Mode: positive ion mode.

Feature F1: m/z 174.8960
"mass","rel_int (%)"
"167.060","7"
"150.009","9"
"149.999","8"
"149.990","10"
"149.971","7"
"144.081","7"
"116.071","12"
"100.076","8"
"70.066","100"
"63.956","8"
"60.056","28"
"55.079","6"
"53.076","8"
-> No formula scored well. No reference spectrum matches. The spectrum may be mixed. RT 8.8 min. Collision energy 35.

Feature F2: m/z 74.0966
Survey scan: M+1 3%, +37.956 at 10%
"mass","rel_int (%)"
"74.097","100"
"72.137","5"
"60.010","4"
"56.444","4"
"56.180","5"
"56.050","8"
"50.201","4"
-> Ion formula C4H12N+; adduct and structure open. This scan alone may not settle the call. RT 8.8 min. Collision energy 35.

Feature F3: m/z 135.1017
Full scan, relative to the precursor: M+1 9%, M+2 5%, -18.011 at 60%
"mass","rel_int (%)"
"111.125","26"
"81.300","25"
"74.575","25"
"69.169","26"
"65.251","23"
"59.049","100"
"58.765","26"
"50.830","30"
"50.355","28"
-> Ion formula C6H15O3+; adduct and structure open. This scan alone may not settle the call. Much of the strong signal is not assigned to this ion. RT 8.8 min. Collision energy 35.

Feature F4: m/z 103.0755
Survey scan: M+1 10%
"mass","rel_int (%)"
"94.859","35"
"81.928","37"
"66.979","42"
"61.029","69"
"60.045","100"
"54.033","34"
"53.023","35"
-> Ion C5H11O2+, likely [M+H]+ of C5H10O2; structure open. Much of the strong signal is not assigned to this ion. RT 8.8 min. Collision energy 35.

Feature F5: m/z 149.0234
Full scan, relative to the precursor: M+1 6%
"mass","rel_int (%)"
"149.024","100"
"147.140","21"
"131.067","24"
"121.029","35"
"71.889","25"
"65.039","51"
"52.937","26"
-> Ion formula C8H5O3+; adduct and structure open. RT 8.8 min. Collision energy 35.

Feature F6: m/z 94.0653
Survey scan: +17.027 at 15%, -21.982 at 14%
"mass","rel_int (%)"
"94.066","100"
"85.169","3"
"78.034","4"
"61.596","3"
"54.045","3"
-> Ion formula C6H8N+; adduct and structure open. This scan alone may not settle the call. RT 8.8 min. Collision energy 35.

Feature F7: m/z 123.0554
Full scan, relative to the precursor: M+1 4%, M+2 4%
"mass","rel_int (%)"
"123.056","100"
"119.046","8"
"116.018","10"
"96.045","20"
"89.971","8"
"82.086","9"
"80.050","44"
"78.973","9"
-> [M+H]+ of C6H6N2O; best candidate, uncertain: Nicotinamide, NC(=O)c1cccnc1. (p = 0.61). RT 8.9 min. Collision energy 35.
Chance of each structure for C6H6N2O [M+H]+: Nicotinamide, NC(=O)c1cccnc1 (0.61); Isonicotinamide, NC(=O)c1ccncc1 (0.30); not listed (0.09)
Fragment ions: 80.050 C5H6N+ loss of HNCO; 96.045 C5H6NO+ loss of HCN; 123.056 precursor

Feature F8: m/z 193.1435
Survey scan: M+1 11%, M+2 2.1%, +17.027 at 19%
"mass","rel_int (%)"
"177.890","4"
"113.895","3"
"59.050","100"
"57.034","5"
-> Ion C9H21O4+, likely [M+H]+ of C9H20O4; structure open. (p = 0.72). RT 8.9 min. Collision energy 35.
Chance of each structure for C9H20O4 [M+H]+: 2-[2-(2-hydroxypropoxy)propoxy]propan-1-ol, CC(O)COC(C)COC(C)CO (0.30); 3-[3-(3-hydroxypropoxy)propoxy]propan-1-ol, OCCCOCCCOCCCO (0.10); CC(CO)OCCCOCCCO (in silico) (0.03); not listed (0.57)
Fragment ions: 57.034 C3H5O+ loss of C6H16O3; 59.050 C3H7O+ loss of C6H14O3

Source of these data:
Species: Vibrio cholerae
MS platform: Thermo Fusion Orbitrap
Sample: method: hilic pos; genotype: wild type; material: bacterial cells; strain: N16961 background; sample source: Bacterial origin
Project: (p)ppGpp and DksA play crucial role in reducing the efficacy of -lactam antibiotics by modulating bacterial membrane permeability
